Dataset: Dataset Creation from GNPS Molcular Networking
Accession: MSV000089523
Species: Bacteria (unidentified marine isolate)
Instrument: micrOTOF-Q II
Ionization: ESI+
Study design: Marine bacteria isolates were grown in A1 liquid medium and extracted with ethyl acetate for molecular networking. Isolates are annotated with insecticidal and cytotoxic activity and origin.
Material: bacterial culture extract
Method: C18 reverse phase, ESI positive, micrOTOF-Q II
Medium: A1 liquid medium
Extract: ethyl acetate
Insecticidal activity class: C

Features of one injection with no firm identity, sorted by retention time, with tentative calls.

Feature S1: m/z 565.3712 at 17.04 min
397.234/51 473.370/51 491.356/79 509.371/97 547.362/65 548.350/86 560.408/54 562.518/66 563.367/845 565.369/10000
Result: Best ion formula, uncertain: C30H54NaO8+. Another ion of the same compound would help confirm this.

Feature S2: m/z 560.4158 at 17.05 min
105.067/450 107.089/721 109.098/768 121.102/350 127.110/932(C8H15O+) 133.100/386 149.094/507(C10H13O+) 281.201/625 301.217/446(C20H29O2+) 319.229/489 320.226/700 335.258/396 337.238/914 366.263/332 385.277/514 453.339/1404(C23H49O8+) 454.336/654(C22H48NO8+) 469.355/693(C27H49O6+) 471.344/6270(C30H47O4+) 472.351/2537 473.358/336 487.374/1218 489.357/10000(C30H49O5+) 490.355/2778(C29H48NO5+) 491.357/800 505.376/639(C27H53O8+) 506.392/471 507.365/8975(C30H51O6+) 508.365/2607(C29H50NO6+) 509.377/1218 525.377/6724(C30H53O7+) 526.380/1486 543.384/1632(C30H55O8+) 544.396/925 545.394/357 558.299/2339
Result: Best ion formula, uncertain: C30H58NO8+. Estimated probability 0.61.

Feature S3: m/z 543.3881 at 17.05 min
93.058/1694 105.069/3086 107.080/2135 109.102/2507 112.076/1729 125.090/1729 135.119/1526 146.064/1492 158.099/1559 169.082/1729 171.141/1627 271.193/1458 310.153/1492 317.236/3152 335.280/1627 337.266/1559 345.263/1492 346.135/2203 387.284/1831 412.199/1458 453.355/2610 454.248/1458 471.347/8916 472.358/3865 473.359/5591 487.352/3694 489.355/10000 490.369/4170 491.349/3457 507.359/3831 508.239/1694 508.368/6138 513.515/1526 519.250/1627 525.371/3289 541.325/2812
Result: Best ion formula, uncertain: C30H55O8+.
